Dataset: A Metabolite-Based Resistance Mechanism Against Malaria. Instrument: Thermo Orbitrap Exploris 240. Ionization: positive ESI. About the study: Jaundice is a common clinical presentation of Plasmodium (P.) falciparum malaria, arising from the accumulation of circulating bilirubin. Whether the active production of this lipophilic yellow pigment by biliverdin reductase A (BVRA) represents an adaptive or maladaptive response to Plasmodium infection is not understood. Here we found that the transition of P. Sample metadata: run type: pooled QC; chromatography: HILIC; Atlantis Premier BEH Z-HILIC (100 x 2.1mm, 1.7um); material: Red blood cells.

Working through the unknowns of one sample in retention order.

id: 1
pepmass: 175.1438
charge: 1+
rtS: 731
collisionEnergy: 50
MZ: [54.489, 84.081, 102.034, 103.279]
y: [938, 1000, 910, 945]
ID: Composition C8H19N2O2+; not identified further. This scan alone may not settle the call. Much of the strong signal is not assigned to this ion.

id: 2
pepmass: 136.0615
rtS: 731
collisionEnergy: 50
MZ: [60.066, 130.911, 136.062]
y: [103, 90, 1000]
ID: Composition C5H6N5+; not identified further. This scan alone may not settle the call.

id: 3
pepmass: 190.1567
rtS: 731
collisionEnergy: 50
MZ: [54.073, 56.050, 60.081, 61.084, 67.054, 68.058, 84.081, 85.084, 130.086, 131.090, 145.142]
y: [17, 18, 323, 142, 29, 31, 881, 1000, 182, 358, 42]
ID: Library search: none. No formula scored well. By mass alone: 130.086 C6H12NO2+, 84.081 C5H10N+, 60.081 C3H10N+. The spectrum may be mixed.

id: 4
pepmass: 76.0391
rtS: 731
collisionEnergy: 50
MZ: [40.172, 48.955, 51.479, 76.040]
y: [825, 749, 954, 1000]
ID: Tentative composition C2H6NO2+. This scan alone may not settle the call. Much of the strong signal is not assigned to this ion.

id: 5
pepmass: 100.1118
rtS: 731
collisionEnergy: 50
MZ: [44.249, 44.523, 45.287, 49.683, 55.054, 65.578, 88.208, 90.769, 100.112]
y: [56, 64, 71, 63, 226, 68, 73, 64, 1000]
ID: Composition C6H14N+; not identified further. This scan alone may not settle the call.

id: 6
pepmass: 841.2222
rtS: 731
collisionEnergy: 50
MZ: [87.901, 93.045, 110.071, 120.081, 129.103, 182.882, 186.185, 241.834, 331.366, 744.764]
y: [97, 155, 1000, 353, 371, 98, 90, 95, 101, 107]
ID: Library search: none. No formula scored well. By mass alone: 129.103 C6H13N2O+, 110.071 C5H8N3+, 93.045 C5H5N2+. The spectrum may be mixed.

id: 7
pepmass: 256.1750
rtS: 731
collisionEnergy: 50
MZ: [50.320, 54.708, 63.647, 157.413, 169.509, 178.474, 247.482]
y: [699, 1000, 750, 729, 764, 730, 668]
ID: Composition C10H26NO6+; not identified further. This ion alone may not settle the call. Much of the strong signal is not assigned to this ion.

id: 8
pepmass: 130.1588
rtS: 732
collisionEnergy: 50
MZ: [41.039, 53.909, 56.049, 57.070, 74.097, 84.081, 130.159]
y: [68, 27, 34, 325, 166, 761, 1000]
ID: Fragment formulas: 74.097 C4H12N+, 57.070 C4H9+, 41.039 C3H5+. Tentative composition C8H20N+.

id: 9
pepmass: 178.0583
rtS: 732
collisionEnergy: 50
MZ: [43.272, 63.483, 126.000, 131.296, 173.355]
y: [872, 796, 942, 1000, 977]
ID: Composition C6H9N3NaO2+; not identified further. This ion alone may not settle the call. Much of the strong signal is not assigned to this ion.

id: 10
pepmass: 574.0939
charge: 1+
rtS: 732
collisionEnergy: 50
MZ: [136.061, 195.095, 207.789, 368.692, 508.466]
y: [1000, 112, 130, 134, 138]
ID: Tentative composition C16H26N5O14P2+. Estimated probability 0.56.
Possible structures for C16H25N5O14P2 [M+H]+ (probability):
  CC1OC(OP(=O)(O)OP(=O)(O)OCC2OC(n3cnc4c(N)ncnc43)C(O)C2O)C(O)C(O)C1O: 28%
  other: 72%

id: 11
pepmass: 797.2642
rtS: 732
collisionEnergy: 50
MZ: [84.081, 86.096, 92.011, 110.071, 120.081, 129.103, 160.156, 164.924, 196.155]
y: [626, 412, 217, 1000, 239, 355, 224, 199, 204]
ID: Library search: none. No formula scored well. By mass alone: 160.156 C6H18N5+, 120.081 C8H10N+, 110.071 C5H8N3+, 86.096 C5H12N+, 84.081 C5H10N+. The spectrum may be mixed.

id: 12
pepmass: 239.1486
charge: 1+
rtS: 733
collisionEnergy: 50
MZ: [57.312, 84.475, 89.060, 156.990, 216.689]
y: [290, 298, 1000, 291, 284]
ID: Composition C10H23O6+; not identified further. This scan alone may not settle the call.

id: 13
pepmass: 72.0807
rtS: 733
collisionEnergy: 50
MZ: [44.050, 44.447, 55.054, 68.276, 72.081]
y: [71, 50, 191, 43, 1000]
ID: Fragments: 55.054 C4H7+, 44.050 C2H6N+. Likely formula C4H9N ([M+H]+, ion C4H10N+). Estimated probability 0.88.
Possible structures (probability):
  Pyrrolidine, C1CCNC1 as [M+H]+: 22%
  1-aminobutan-2-ol, CCC(O)CN as [M+H-H2O]+: 3%
  other: 75%

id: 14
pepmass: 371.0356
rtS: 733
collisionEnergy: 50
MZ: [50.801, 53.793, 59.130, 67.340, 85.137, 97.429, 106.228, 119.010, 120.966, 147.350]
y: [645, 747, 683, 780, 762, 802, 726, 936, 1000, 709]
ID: Composition C10H13N4NaO8P+; not identified further. This scan alone may not settle the call. Much of the strong signal is not assigned to this ion.

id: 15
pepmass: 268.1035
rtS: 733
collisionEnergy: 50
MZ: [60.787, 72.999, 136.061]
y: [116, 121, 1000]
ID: Composition C10H14N5O4+; not identified further. This scan alone may not settle the call. Estimated probability 0.97.
Possible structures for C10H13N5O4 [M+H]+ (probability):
  2-(hydroxymethyl)-5-(2-imino-1H-purin-9-yl)oxolane-3,4-diol, N=c1nc2c(c[nH]1)ncn2C1OC(CO)C(O)C1O: 13%
  Adenosine, Nc1ncnc2c1ncn2C1OC(CO)C(O)C1O: 4%
  2-(6-aminopurin-9-yl)oxane-3,4,5-triol, Nc1ncnc2c1ncn2C1OCC(O)C(O)C1O: 3%
  other: 80%

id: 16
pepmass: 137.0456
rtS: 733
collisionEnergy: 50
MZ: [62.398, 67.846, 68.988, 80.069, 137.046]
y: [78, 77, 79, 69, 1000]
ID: Tentative composition C5H5N4O+. This scan alone may not settle the call.

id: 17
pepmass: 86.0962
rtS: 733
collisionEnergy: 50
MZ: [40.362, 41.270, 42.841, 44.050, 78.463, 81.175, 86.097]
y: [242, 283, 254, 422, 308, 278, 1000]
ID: Composition C5H12N+; not identified further. This scan alone may not settle the call.

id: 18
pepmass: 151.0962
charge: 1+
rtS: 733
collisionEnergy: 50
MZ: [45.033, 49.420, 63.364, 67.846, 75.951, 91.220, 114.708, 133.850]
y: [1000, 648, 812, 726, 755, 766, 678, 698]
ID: Likely formula C6H14O4 ([M+H]+, ion C6H15O4+). Much of the strong signal is not assigned to this ion.

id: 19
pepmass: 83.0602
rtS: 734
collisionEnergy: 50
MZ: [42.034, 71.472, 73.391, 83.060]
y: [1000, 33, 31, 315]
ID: Composition C4H7N2+; not identified further. This scan alone may not settle the call. Estimated probability 0.98.

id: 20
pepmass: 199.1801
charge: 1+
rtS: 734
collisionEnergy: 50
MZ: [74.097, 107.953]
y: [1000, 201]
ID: Likely formula C11H22N2O ([M+H]+, ion C11H23N2O+). This scan alone may not settle the call. Estimated probability 0.78.

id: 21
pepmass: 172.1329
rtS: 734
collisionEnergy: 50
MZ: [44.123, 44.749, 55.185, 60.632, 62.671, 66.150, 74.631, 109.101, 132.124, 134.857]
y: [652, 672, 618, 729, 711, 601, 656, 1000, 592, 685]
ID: Composition C9H18NO2+; not identified further. Much of the strong signal is not assigned to this ion.

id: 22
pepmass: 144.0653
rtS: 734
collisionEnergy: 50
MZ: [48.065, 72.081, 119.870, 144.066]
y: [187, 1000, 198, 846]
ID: Likely formula C6H9NO3 ([M+H]+, ion C6H10NO3+). Estimated probability 0.84. The spectrum may be mixed.
Possible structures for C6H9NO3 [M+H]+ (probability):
  Trimethadione, CN1C(=O)OC(C)(C)C1=O: 43%
  other: 57%

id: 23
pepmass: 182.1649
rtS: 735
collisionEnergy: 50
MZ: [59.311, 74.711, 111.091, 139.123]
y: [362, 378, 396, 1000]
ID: Composition C10H20N3+; not identified further. Estimated probability 1.00.

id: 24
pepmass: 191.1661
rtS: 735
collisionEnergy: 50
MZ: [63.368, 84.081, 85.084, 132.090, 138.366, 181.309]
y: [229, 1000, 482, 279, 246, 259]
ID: Composition C9H21N2O2+; not identified further. Class: Carboxylic acids and derivatives. The selected precursor is its M+2 isotope peak. Estimated probability 0.92. The spectrum may be mixed.

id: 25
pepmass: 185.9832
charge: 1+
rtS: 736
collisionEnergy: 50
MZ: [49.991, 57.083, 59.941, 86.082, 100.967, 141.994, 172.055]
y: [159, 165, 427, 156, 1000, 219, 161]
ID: Reads as inorganic or metal-containing ion. This scan alone may not settle the call. Estimated probability 0.78.

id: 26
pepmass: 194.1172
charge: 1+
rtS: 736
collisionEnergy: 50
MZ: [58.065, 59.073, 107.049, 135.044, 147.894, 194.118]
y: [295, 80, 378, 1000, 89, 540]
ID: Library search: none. No formula scored well. Neutral losses: C3H9N to 135.044. By mass alone: 107.049 C7H7O+, 58.065 C3H8N+.

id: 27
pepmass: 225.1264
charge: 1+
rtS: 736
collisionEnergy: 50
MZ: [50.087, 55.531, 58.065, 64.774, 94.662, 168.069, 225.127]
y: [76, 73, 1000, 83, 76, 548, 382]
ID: Fragments: 168.069 C5H14NO3S+, 58.065 C3H8N+. Composition C8H21N2O3S+; not identified further. Class: Organic sulfonic acids and derivatives. Estimated probability 1.00.
Possible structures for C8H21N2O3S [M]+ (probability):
  3-aminopropyl-dimethyl-(3-sulfopropyl)azanium, C[N+](C)(CCCN)CCCS(=O)(=O)O: 30%
  other: 70%

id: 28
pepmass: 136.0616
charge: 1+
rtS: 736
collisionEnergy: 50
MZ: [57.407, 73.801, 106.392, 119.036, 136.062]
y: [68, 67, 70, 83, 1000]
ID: Composition C5H6N5+; not identified further. This scan alone may not settle the call.

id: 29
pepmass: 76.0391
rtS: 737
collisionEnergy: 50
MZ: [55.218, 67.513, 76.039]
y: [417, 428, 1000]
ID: Tentative composition C2H6NO2+. This scan alone may not settle the call.
